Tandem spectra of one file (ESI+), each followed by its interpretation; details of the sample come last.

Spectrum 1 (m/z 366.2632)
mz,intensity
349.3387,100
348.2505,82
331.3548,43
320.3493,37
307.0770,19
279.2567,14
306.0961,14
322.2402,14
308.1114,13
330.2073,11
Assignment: Ion formula probably C21H36NO4+. Some main peaks are unassigned, so the spectrum may be mixed. tR 29.6 min.

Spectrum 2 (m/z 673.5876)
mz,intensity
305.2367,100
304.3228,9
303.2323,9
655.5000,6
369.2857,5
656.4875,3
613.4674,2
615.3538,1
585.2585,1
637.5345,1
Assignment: The ion is C45H78NaO2+. This scan alone may not settle the call. Some main peaks are unassigned, so the spectrum may be mixed. tR 29.6 min.

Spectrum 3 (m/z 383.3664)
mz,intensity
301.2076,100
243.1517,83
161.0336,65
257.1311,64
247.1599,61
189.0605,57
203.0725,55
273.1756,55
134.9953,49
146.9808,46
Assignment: The ion is C28H47+. This scan alone may not settle the call. Some main peaks are unassigned, so the spectrum may be mixed. tR 29.3 min.

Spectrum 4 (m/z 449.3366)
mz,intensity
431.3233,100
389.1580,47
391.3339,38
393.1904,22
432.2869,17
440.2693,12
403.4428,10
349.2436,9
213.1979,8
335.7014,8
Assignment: Ion formula probably C26H45N2O4+. This scan alone may not settle the call. tR 29.5 min.

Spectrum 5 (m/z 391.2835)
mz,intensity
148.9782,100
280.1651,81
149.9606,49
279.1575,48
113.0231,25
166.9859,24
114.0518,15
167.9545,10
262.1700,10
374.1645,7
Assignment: C24H39O4+; most likely C24H38O4 as [M+H]+. No structure assigned. Some main peaks are unassigned, so the spectrum may be mixed. tR 29.4 min.

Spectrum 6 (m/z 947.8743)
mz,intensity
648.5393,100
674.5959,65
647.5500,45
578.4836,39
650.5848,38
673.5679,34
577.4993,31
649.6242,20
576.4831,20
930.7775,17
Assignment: Ion formula probably C59H115N2O6+. This scan alone may not settle the call. tR 29.3 min.

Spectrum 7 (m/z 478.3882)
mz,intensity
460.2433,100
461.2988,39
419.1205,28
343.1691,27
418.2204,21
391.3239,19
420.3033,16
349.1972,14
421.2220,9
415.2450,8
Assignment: Ion formula probably C29H52NO4+. Some main peaks are unassigned, so the spectrum may be mixed. tR 29.5 min.

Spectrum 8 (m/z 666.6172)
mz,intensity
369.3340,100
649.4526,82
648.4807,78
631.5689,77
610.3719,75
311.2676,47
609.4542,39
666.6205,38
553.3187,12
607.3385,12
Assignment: Ion formula probably C45H80NO2+. This scan alone may not settle the call. Some main peaks are unassigned, so the spectrum may be mixed. tR 29.4 min.

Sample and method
Organism or sample type: Homo sapiens
MS platform: LTQ Velos ETD
Material: blood plasma
Clinical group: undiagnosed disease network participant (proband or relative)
Method: LC-MS/MS lipidomics positive mode
Data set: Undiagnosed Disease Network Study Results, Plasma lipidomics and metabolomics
